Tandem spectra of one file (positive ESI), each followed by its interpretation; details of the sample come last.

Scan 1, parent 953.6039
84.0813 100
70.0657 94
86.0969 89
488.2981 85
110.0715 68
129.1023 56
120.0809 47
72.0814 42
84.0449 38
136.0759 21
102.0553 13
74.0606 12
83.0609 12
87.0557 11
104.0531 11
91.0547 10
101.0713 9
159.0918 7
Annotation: [2M+Na]+ of C26H43NO6; a weak lead is glycocholic acid, CC(CCC(=O)NCC(=O)O)C1CCC2C3C(O)CC4CC(O)CCC4(C)C3CC(O)C12C or something close to it. Another ion of the same compound would help confirm this. Estimated probability 0.61. RT 2.6 min.
Fragment ions: 159.0918 = C10H11N2+; 136.0759 = C8H10NO+; 129.1023 = C6H13N2O+; 120.0809 = C8H10N+; 102.0553 = C4H8NO2+; 101.0713 = C4H9N2O+; 91.0547 = C7H7+; 87.0557 = C3H7N2O+; 86.0969 = C5H12N+; 84.0813 = C5H10N+; 84.0449 = C4H6NO+; 83.0609 = C4H7N2+; 74.0606 = C3H8NO+; 72.0814 = C4H10N+; 70.0657 = C4H8N+

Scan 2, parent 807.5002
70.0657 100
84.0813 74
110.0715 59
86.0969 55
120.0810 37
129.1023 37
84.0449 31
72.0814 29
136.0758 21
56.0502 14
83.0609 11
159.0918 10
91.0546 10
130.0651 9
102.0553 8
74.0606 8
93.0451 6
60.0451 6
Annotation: Best ion formula, uncertain: C39H67N8O10+. Another ion of the same compound would help confirm this. Estimated probability 0.51. RT 2.4 min.
Fragment ions: 159.0918 = C10H11N2+; 136.0758 = C8H10NO+; 130.0651 = C9H8N+; 129.1023 = C6H13N2O+; 120.0810 = C8H10N+; 110.0715 = C5H8N3+; 102.0553 = C4H8NO2+; 93.0451 = C5H5N2+; 91.0546 = C7H7+; 86.0969 = C5H12N+; 84.0813 = C5H10N+; 84.0449 = C4H6NO+; 83.0609 = C4H7N2+; 74.0606 = C3H8NO+; 72.0814 = C4H10N+; 70.0657 = C4H8N+; 60.0451 = C2H6NO+; 56.0502 = C3H6N+

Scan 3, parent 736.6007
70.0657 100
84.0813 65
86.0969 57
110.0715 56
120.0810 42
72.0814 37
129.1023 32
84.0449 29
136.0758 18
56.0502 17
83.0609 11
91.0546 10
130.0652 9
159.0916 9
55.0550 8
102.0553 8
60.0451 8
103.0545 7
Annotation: Small ions: 159.0916 C10H11N2+, 130.0652 C9H8N+, 120.0810 C8H10N+, 110.0715 C5H8N3+, 103.0545 C8H7+, 102.0553 C4H8NO2+, 91.0546 C7H7+, 86.0969 C5H12N+, 84.0813 C5H10N+, 84.0449 C4H6NO+, 83.0609 C4H7N2+, 72.0814 C4H10N+, 70.0657 C4H8N+, 60.0451 C2H6NO+, 56.0502 C3H6N+, 55.0550 C4H7+. Possible markers: 120.0810 (phenylalanine immonium), 110.0715 (histidine immonium), 86.0969 (leucine or isoleucine immonium). RT 2.5 min.

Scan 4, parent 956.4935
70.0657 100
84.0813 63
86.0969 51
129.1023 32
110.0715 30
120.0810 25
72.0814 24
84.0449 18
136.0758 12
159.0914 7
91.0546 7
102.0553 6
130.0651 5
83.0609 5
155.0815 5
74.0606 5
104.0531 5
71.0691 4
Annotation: Small ions: 159.0914 C10H11N2+, 130.0651 C9H8N+, 120.0810 C8H10N+, 110.0715 C5H8N3+, 102.0553 C4H8NO2+, 91.0546 C7H7+, 86.0969 C5H12N+, 84.0813 C5H10N+, 84.0449 C4H6NO+, 83.0609 C4H7N2+, 72.0814 C4H10N+, 70.0657 C4H8N+. Possible markers: 120.0810 (phenylalanine immonium), 110.0715 (histidine immonium), 86.0969 (leucine or isoleucine immonium). RT 2.5 min.

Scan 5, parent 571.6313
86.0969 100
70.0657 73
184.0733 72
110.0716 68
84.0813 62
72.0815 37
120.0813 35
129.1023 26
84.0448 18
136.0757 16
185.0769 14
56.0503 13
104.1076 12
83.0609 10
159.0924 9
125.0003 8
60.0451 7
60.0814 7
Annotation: Small ions: 159.0924 C10H11N2+, 120.0813 C8H10N+, 110.0716 C5H8N3+, 104.1076 C5H14NO+, 86.0969 C5H12N+, 84.0813 C5H10N+, 84.0448 C4H6NO+, 83.0609 C4H7N2+, 72.0815 C4H10N+, 70.0657 C4H8N+, 60.0814 C3H10N+, 60.0451 C2H6NO+, 56.0503 C3H6N+. Possible markers: 120.0813 (phenylalanine immonium), 110.0716 (histidine immonium), 84.0813 (lysine or pipecolate immonium). RT 2.5 min.

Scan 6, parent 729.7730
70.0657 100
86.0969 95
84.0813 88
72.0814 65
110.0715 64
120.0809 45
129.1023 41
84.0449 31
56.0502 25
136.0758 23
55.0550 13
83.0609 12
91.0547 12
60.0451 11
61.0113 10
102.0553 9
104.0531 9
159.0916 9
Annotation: Small ions: 159.0916 C10H11N2+, 120.0809 C8H10N+, 110.0715 C5H8N3+, 102.0553 C4H8NO2+, 91.0547 C7H7+, 86.0969 C5H12N+, 84.0813 C5H10N+, 84.0449 C4H6NO+, 83.0609 C4H7N2+, 72.0814 C4H10N+, 70.0657 C4H8N+, 60.0451 C2H6NO+, 56.0502 C3H6N+, 55.0550 C4H7+. Possible markers: 120.0809 (phenylalanine immonium), 110.0715 (histidine immonium), 86.0969 (leucine or isoleucine immonium). RT 2.5 min.

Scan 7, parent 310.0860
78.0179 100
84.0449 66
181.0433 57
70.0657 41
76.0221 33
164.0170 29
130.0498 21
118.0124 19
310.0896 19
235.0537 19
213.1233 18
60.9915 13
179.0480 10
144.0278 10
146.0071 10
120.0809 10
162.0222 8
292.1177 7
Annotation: Small ions: 130.0498 C5H8NO3+, 120.0809 C8H10N+, 84.0449 C4H6NO+, 70.0657 C4H8N+. Possible markers: 84.0449 (glutamate or glutamine fragment), 70.0657 (proline immonium). RT 0.8 min.

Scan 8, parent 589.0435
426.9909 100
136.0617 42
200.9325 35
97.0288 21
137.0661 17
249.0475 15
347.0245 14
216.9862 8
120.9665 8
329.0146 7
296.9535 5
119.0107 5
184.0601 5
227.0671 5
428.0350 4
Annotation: [M+Na]+ of C15H24N2O17P2; a weak lead is Uridine diphosphate glucose, O=c1nc(O)ccn1C1OC(COP(=O)(O)OP(=O)(O)OC2OC(CO)C(O)C(O)C2O)C(O)C1O or something close to it. RT 0.8 min.

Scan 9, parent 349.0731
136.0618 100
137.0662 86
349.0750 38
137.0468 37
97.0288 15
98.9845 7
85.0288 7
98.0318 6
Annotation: [M+H]+ of C10H14N5O7P, probably adenosine 5'-monophosphate, Nc1ncnc2c1ncn2C1OC(COP(=O)(O)O)C(O)C1O. Class: Purine nucleotides. What was isolated is the M+1 isotope of that ion. Estimated probability 0.73. RT 0.4 min.

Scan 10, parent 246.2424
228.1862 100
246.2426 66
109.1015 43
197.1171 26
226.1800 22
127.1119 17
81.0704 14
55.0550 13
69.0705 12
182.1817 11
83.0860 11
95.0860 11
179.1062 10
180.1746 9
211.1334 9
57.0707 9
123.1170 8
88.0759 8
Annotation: Best ion formula, uncertain: C14H32NO2+. RT 2.6 min.

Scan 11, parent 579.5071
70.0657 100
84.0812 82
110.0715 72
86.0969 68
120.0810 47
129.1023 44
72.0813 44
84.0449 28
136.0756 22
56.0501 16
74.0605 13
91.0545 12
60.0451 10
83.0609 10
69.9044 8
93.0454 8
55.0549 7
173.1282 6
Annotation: Small ions: 120.0810 C8H10N+, 110.0715 C5H8N3+, 93.0454 C5H5N2+, 91.0545 C7H7+, 86.0969 C5H12N+, 84.0812 C5H10N+, 84.0449 C4H6NO+, 83.0609 C4H7N2+, 74.0605 C3H8NO+, 72.0813 C4H10N+, 70.0657 C4H8N+, 60.0451 C2H6NO+, 56.0501 C3H6N+, 55.0549 C4H7+. Possible markers: 120.0810 (phenylalanine immonium), 110.0715 (histidine immonium), 86.0969 (leucine or isoleucine immonium). RT 2.4 min.

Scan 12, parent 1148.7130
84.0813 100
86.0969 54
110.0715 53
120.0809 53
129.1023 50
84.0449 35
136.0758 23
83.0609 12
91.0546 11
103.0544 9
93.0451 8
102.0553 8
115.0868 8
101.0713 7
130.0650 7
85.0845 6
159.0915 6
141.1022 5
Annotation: Small ions: 159.0915 C10H11N2+, 130.0650 C9H8N+, 120.0809 C8H10N+, 115.0868 C5H11N2O+, 110.0715 C5H8N3+, 103.0544 C8H7+, 102.0553 C4H8NO2+, 101.0713 C4H9N2O+, 93.0451 C5H5N2+, 91.0546 C7H7+, 86.0969 C5H12N+, 84.0813 C5H10N+, 84.0449 C4H6NO+, 83.0609 C4H7N2+. Possible markers: 120.0809 (phenylalanine immonium), 110.0715 (histidine immonium), 86.0969 (leucine or isoleucine immonium). RT 2.4 min.

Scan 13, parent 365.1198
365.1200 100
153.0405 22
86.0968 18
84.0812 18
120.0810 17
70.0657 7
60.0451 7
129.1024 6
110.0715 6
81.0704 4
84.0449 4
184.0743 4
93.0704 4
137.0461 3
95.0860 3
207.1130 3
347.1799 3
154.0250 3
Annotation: Small ions: 137.0461 C5H5N4O+, 129.1024 C6H13N2O+, 120.0810 C8H10N+, 110.0715 C5H8N3+, 95.0860 C7H11+, 93.0704 C7H9+, 86.0968 C5H12N+, 84.0812 C5H10N+, 84.0449 C4H6NO+, 81.0704 C6H9+, 70.0657 C4H8N+, 60.0451 C2H6NO+. Possible markers: 120.0810 (phenylalanine immonium), 110.0715 (histidine immonium), 84.0812 (lysine or pipecolate immonium). Ranked ion formulas (unconfirmed): C14H17N6O6+ 0.24. RT 2.4 min.

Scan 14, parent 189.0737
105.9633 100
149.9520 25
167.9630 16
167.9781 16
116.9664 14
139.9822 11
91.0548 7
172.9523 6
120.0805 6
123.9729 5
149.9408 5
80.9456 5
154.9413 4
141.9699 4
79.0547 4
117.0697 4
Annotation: Small ions: 91.0548 C7H7+. RT 1.4 min.

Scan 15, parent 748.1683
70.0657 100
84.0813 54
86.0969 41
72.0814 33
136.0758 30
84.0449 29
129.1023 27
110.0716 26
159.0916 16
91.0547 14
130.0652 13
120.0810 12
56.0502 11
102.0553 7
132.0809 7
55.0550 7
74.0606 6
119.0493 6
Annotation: Small ions: 159.0916 C10H11N2+, 132.0809 C9H10N+, 130.0652 C9H8N+, 120.0810 C8H10N+, 110.0716 C5H8N3+, 102.0553 C4H8NO2+, 91.0547 C7H7+, 86.0969 C5H12N+, 84.0813 C5H10N+, 84.0449 C4H6NO+, 74.0606 C3H8NO+, 72.0814 C4H10N+, 70.0657 C4H8N+, 56.0502 C3H6N+, 55.0550 C4H7+. Possible markers: 159.0916 (tryptophan immonium), 110.0716 (histidine immonium), 86.0969 (leucine or isoleucine immonium). RT 2.4 min.

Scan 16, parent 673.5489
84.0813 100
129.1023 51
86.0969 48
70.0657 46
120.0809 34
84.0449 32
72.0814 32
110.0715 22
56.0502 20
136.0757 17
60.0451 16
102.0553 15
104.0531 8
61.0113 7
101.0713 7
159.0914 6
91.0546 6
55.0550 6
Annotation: Small ions: 159.0914 C10H11N2+, 120.0809 C8H10N+, 110.0715 C5H8N3+, 102.0553 C4H8NO2+, 101.0713 C4H9N2O+, 91.0546 C7H7+, 86.0969 C5H12N+, 84.0813 C5H10N+, 84.0449 C4H6NO+, 72.0814 C4H10N+, 70.0657 C4H8N+, 60.0451 C2H6NO+, 56.0502 C3H6N+, 55.0550 C4H7+. Possible markers: 120.0809 (phenylalanine immonium), 110.0715 (histidine immonium), 86.0969 (leucine or isoleucine immonium). RT 2.3 min.

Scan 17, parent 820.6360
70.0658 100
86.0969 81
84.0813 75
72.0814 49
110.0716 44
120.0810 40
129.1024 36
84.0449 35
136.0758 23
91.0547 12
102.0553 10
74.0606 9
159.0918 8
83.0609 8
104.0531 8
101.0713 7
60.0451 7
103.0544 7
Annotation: Small ions: 159.0918 C10H11N2+, 120.0810 C8H10N+, 110.0716 C5H8N3+, 103.0544 C8H7+, 102.0553 C4H8NO2+, 101.0713 C4H9N2O+, 91.0547 C7H7+, 86.0969 C5H12N+, 84.0813 C5H10N+, 84.0449 C4H6NO+, 83.0609 C4H7N2+, 74.0606 C3H8NO+, 72.0814 C4H10N+, 70.0658 C4H8N+, 60.0451 C2H6NO+. Possible markers: 120.0810 (phenylalanine immonium), 110.0716 (histidine immonium), 86.0969 (leucine or isoleucine immonium). RT 2.6 min.

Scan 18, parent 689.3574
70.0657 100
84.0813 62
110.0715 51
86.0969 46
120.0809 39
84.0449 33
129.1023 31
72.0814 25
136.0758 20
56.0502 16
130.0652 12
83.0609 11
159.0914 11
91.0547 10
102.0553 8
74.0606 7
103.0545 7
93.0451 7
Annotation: Small ions: 159.0914 C10H11N2+, 130.0652 C9H8N+, 120.0809 C8H10N+, 110.0715 C5H8N3+, 103.0545 C8H7+, 102.0553 C4H8NO2+, 93.0451 C5H5N2+, 91.0547 C7H7+, 86.0969 C5H12N+, 84.0813 C5H10N+, 84.0449 C4H6NO+, 83.0609 C4H7N2+, 74.0606 C3H8NO+, 72.0814 C4H10N+, 70.0657 C4H8N+, 56.0502 C3H6N+. Possible markers: 120.0809 (phenylalanine immonium), 110.0715 (histidine immonium), 86.0969 (leucine or isoleucine immonium). RT 2.4 min.

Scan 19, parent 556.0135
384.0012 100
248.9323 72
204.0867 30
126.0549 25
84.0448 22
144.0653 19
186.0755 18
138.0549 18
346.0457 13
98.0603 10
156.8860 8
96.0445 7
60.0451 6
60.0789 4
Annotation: Small ions: 144.0653 C6H10NO3+, 98.0603 C5H8NO+, 96.0445 C5H6NO+, 84.0448 C4H6NO+, 60.0451 C2H6NO+. Possible markers: 84.0448 (glutamate or glutamine fragment). RT 0.4 min.

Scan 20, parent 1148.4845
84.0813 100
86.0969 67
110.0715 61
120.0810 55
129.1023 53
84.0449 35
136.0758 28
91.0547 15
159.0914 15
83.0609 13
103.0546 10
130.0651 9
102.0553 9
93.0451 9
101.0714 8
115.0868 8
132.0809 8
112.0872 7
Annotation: Small ions: 159.0914 C10H11N2+, 132.0809 C9H10N+, 130.0651 C9H8N+, 120.0810 C8H10N+, 115.0868 C5H11N2O+, 112.0872 C5H10N3+, 110.0715 C5H8N3+, 103.0546 C8H7+, 102.0553 C4H8NO2+, 101.0714 C4H9N2O+, 93.0451 C5H5N2+, 91.0547 C7H7+, 86.0969 C5H12N+, 84.0813 C5H10N+, 84.0449 C4H6NO+, 83.0609 C4H7N2+. Possible markers: 120.0810 (phenylalanine immonium), 110.0715 (histidine immonium), 91.0547 (benzyl or tropylium). RT 2.5 min.

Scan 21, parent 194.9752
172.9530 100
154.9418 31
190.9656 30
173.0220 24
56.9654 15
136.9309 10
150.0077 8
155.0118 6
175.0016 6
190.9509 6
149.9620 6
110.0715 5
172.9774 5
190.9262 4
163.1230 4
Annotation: Likely inorganic or metal-containing ion. Estimated probability 0.80. RT 2.0 min.

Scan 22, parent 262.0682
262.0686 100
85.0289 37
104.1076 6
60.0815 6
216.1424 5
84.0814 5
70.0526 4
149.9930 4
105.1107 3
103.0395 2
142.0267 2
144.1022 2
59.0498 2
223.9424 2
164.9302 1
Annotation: Best ion formula, uncertain: C8H17KNO6+. Another ion of the same compound would help confirm this. Estimated probability 0.86. RT 0.3 min.
Fragment ions: 262.0686 = precursor; 144.1022 = C7H14NO2+ (loss of CH3KO4); 142.0267 = C4H9KNO2+ (loss of C4H8O4); 104.1076 = C5H14NO+ (loss of C3H3KO5); 103.0395 = C4H7O3+ (loss of C4H10KNO3); 85.0289 = C4H5O2+ (loss of C4H12KNO4); 84.0814 = C5H10N+ (loss of C3H7KO6); 60.0815 = C3H10N+; 59.0498 = C3H7O+

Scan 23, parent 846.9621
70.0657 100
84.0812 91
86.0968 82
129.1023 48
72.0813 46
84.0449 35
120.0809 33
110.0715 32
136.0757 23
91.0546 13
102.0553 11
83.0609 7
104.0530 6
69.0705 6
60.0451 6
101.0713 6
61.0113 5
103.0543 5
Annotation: Small ions: 120.0809 C8H10N+, 110.0715 C5H8N3+, 103.0543 C8H7+, 102.0553 C4H8NO2+, 101.0713 C4H9N2O+, 91.0546 C7H7+, 86.0968 C5H12N+, 84.0812 C5H10N+, 84.0449 C4H6NO+, 83.0609 C4H7N2+, 72.0813 C4H10N+, 70.0657 C4H8N+, 69.0705 C5H9+, 60.0451 C2H6NO+. Possible markers: 120.0809 (phenylalanine immonium), 110.0715 (histidine immonium), 86.0968 (leucine or isoleucine immonium). RT 2.5 min.

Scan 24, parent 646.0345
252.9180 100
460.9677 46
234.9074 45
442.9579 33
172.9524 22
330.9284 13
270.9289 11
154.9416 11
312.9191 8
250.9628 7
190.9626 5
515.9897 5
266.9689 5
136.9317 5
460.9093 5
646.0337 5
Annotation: Likely inorganic or metal-containing ion. Estimated probability 0.80. RT 1.1 min.

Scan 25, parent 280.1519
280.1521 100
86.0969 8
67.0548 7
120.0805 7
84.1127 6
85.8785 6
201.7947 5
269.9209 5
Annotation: Best ion formula, uncertain: C13H23NNaO4+. Another ion of the same compound would help confirm this. Estimated probability 0.90. RT 2.4 min.
Fragment ions: 280.1521 = precursor; 120.0805 = C8H10N+ (loss of C5H13NaO4); 86.0969 = C5H12N+ (loss of C8H11NaO4); 67.0548 = C5H7+

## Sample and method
Sample origin: Golden Syrian hamster
Instrument: Q Exactive Plus
Treatment: no antibiotics
Health: uninfected
Method: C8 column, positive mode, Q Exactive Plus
Material: liver
Study: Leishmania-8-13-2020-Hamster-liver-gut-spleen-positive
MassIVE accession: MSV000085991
